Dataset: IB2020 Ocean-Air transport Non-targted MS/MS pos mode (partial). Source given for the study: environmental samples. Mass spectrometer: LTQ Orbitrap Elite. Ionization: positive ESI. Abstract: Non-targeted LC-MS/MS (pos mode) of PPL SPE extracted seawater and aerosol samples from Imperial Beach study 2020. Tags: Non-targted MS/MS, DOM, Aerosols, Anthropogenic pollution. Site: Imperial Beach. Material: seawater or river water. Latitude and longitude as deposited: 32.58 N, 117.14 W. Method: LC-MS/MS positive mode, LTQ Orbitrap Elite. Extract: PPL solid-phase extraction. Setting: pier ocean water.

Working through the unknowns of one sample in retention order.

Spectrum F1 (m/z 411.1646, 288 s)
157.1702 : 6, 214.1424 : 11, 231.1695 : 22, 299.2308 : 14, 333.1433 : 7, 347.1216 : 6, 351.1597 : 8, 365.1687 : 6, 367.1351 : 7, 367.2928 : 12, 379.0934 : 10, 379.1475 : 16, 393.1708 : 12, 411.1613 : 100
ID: Ion formula probably C20H27O9+. This ion alone may not settle the call.

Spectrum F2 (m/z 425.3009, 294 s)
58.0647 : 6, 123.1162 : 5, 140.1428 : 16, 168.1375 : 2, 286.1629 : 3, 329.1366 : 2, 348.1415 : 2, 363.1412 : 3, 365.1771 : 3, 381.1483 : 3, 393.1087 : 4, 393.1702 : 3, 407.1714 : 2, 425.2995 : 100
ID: By mass alone: 168.1375 C10H18NO+, 140.1428 C9H18N+, 123.1162 C9H15+, 58.0647 C3H8N+. Tentative formulas, best first: C23H41N2O5+, score 0.10. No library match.

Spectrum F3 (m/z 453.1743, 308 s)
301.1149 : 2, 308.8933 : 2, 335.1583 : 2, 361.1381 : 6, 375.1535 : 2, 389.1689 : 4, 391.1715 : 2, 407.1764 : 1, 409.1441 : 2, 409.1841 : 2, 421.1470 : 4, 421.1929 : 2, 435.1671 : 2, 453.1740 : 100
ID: Losses from the precursor: CH4O to 421.1470, CO2 to 409.1841. Tentative formulas, best first: C16H30N4O9P+, score 0.16. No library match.

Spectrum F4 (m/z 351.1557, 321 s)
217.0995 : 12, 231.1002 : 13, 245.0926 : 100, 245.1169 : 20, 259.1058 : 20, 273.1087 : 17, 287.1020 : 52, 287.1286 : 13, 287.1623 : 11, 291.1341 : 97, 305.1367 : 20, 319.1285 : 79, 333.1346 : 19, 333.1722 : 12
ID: The ion is C17H23N2O6+. This scan alone may not settle the call.

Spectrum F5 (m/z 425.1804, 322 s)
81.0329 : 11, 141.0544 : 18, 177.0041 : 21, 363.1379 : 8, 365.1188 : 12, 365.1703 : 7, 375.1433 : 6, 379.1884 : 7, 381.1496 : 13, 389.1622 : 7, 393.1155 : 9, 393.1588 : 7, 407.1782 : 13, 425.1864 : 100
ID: Ion formula probably C21H29O9+. This ion alone may not settle the call.

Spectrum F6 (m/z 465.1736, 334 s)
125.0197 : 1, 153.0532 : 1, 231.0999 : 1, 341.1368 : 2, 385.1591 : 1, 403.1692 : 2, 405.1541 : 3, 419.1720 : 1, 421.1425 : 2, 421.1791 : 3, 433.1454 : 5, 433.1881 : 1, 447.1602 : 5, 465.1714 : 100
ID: Losses from the precursor: CH4O to 433.1454. No formula scored well. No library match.

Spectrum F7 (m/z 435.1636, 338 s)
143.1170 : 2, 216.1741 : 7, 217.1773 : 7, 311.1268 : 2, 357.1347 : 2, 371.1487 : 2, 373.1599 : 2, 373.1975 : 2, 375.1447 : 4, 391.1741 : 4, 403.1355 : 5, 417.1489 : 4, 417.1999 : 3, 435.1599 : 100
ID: Losses from the precursor: CH4O to 403.1355. By mass alone: 143.1170 C7H15N2O+. No formula scored well. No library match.

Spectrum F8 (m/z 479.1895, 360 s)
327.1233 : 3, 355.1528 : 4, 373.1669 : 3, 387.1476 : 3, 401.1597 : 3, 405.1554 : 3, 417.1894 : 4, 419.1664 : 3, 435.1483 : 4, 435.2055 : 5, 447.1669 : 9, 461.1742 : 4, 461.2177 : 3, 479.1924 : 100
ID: Losses from the precursor: C2H4O2 to 419.1664. No formula scored well. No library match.

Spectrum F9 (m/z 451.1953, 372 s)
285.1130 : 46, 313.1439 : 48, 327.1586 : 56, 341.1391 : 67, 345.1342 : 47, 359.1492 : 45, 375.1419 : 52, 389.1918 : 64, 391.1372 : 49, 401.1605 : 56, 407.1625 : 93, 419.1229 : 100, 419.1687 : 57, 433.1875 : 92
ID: Ion formula probably C23H31O9+.

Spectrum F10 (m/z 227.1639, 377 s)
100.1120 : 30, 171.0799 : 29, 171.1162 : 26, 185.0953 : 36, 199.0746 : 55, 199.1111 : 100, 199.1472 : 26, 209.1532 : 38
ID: Ion formula probably C13H23O3+. This scan alone may not settle the call.

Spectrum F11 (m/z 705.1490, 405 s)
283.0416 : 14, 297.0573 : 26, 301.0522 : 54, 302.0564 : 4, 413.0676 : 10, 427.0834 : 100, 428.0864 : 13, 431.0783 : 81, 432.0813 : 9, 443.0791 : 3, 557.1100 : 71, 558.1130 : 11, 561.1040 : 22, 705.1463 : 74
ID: Ion formula probably C26H34NaO21+.
Peak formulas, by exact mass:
m/z 705.1463 C26H34NaO21+ (precursor)
m/z 561.1040 C20H26NaO17+
m/z 431.0783 C15H20NaO13+
m/z 427.0834 C16H20NaO12+
m/z 413.0676 C15H18NaO12+
m/z 301.0522 C10H14NaO9+
m/z 297.0573 C11H14NaO8+
m/z 283.0416 C10H12NaO8+

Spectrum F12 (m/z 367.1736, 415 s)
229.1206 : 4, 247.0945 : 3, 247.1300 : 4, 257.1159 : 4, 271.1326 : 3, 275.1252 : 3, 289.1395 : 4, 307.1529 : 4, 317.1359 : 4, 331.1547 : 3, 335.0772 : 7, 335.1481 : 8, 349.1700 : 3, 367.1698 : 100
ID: No formula scored well. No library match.

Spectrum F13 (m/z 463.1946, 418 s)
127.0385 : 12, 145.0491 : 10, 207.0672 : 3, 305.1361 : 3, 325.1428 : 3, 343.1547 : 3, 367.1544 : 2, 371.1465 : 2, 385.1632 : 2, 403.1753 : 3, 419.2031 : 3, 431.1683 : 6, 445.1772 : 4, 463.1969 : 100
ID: Losses from the precursor: CO2 to 419.2031. By mass alone: 145.0491 C6H9O4+, 127.0385 C6H7O3+. No formula scored well. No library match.

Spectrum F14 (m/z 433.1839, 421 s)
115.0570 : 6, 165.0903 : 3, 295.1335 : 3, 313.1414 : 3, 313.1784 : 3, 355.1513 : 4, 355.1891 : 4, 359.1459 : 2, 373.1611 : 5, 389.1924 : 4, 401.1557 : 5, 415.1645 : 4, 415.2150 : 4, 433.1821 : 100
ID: Ion C23H29O8+, likely [M+H]+ of C23H28O8; structure open.
Peak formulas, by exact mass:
m/z 433.1821 C23H29O8+ (precursor)
m/z 355.1891 C22H27O4+
m/z 355.1513 C21H23O5+
m/z 313.1784 C20H25O3+
m/z 313.1414 C19H21O4+
m/z 165.0903 C10H13O2+

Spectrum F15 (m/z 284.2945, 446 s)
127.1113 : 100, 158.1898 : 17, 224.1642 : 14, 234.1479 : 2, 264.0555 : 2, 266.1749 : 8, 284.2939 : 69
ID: The ion is C18H38NO+. This scan alone may not settle the call.
Peak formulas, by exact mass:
m/z 284.2939 C18H38NO+ (precursor)
m/z 158.1898 C10H24N+
m/z 127.1113 C8H15O+
